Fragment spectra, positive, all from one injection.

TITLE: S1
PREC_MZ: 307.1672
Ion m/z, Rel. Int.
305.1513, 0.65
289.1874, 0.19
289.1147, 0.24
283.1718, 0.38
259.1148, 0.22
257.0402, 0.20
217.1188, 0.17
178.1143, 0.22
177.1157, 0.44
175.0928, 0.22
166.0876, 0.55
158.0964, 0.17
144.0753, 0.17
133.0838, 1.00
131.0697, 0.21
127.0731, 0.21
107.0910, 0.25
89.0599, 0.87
By mass alone: 89.0599 C4H9O2+. RT = 3.0 min

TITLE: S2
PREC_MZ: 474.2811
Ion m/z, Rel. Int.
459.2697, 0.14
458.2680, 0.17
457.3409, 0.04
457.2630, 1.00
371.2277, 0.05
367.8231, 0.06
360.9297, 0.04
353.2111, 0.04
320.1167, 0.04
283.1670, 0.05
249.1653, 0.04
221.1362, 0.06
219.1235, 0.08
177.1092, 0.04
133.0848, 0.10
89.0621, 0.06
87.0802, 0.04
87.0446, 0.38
By mass alone: 87.0446 C4H7O2+. Formula candidates: C27H40NO6+ (score 0.09, explains 75%). RT = 3.0 min

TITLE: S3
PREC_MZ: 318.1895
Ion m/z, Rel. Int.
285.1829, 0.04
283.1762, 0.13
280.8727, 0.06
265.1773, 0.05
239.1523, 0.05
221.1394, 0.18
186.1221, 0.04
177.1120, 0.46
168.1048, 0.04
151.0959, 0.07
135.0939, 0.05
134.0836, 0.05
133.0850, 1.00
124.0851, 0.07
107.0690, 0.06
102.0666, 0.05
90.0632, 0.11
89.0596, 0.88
By mass alone: 107.0690 C4H11O3+, 89.0596 C4H9O2+. Formula candidates: C15H28NO6+ (score 0.28, explains 64%). RT = 3.0 min

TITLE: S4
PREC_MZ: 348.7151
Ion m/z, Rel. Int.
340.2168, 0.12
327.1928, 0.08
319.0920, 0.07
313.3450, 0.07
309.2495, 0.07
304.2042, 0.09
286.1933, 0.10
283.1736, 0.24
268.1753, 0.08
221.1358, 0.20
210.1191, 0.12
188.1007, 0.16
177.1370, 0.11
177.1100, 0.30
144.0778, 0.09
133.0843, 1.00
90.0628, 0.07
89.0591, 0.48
By mass alone: 89.0591 C4H9O2+. RT = 3.1 min

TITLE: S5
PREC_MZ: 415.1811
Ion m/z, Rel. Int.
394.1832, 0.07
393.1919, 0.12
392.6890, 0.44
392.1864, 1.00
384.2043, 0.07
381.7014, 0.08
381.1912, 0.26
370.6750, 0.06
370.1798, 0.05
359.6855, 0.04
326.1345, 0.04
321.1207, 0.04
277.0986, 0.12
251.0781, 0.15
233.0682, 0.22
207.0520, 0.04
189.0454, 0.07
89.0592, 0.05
Losses from the precursor: H2S to 381.1912. By mass alone: 89.0592 C4H9O2+. RT = 3.2 min

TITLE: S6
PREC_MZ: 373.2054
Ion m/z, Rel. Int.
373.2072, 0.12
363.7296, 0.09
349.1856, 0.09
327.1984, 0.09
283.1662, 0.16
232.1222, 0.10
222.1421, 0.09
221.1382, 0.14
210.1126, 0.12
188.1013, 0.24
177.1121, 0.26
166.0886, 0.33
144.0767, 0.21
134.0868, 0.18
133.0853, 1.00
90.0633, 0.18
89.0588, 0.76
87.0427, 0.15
Tentative composition C15H33O10+. A better scan would help confirm this. Confidence 0.75. RT = 3.2 min.
Peak assignments: 87.0427 C4H7O2+ | 89.0588 C4H9O2+ | 133.0853 C6H13O3+ | 177.1121 C8H17O4+ | 221.1382 C10H21O5+ | 327.1984 C14H31O8+ | 373.2072 C15H33O10+ (precursor)

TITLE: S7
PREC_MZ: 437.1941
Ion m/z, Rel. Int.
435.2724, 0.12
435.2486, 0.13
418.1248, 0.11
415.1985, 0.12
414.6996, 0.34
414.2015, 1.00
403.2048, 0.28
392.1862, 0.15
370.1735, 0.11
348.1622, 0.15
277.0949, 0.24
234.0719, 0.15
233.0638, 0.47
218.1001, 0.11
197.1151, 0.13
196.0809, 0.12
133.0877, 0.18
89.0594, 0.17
Losses from the precursor: H2S to 403.2048. By mass alone: 89.0594 C4H9O2+. RT = 3.2 min

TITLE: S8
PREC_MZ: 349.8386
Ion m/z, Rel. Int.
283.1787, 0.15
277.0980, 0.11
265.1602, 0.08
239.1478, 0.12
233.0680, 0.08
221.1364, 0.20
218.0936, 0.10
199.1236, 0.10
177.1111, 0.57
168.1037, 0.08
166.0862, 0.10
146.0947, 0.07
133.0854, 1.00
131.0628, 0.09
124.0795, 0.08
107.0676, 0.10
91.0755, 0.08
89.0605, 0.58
By mass alone: 91.0755 C4H11O2+, 89.0605 C4H9O2+. RT = 3.5 min

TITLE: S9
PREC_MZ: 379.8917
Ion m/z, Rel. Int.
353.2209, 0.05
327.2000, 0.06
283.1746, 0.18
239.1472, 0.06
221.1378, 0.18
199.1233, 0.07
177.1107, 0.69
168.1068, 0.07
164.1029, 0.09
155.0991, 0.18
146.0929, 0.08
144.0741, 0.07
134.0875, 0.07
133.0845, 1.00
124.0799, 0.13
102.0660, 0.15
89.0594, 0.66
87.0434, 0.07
By mass alone: 89.0594 C4H9O2+, 87.0434 C4H7O2+. RT = 3.6 min

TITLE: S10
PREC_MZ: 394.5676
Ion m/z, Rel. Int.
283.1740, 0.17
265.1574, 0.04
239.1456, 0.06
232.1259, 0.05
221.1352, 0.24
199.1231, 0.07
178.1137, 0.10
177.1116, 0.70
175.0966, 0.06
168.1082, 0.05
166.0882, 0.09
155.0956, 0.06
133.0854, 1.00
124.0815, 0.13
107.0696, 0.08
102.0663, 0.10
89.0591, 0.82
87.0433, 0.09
By mass alone: 107.0696 C4H11O3+, 89.0591 C4H9O2+, 87.0433 C4H7O2+. RT = 3.6 min

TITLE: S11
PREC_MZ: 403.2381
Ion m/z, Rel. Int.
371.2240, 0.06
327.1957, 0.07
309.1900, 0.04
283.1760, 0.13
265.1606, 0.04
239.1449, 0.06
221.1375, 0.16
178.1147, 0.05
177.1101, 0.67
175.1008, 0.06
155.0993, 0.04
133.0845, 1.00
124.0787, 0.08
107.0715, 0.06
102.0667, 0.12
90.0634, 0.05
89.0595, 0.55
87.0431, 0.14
By mass alone: 89.0595 C4H9O2+, 87.0431 C4H7O2+. RT = 3.6 min

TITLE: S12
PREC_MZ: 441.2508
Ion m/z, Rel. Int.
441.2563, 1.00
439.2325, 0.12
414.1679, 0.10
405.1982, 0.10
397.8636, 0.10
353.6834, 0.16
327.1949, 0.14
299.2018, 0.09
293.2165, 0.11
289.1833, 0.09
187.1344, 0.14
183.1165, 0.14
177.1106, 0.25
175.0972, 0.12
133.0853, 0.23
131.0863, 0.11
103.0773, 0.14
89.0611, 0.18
By mass alone: 103.0773 C5H11O2+, 89.0611 C4H9O2+. RT = 4.2 min

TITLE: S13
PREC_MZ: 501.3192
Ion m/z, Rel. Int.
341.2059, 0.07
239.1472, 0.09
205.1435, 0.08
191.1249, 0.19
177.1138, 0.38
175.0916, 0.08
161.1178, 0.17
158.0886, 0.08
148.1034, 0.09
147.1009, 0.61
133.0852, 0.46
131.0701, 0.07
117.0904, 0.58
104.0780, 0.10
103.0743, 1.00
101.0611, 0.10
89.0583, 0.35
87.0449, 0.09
By mass alone: 89.0583 C4H9O2+, 87.0449 C4H7O2+. RT = 4.5 min

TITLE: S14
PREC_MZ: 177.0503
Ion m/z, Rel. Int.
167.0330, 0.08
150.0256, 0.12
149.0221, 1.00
No annotation. RT = 4.7 min

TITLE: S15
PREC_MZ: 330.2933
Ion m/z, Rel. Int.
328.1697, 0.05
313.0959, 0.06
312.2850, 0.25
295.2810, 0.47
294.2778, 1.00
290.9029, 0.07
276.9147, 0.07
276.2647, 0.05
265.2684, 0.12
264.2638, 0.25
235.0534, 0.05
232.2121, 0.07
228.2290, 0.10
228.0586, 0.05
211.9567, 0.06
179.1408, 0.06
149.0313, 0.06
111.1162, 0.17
Losses from the precursor: H2O to 312.2850. By mass alone: 111.1162 C8H15+. RT = 5.0 min

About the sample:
Species: Homo sapiens
Acquired on: maXis
Run details: clinical group: healthy; extract: ethanol-water 1:1; material: facial skin swab; method: C18 reverse phase, ESI positive, maXis
Title: Shiseido skin samples
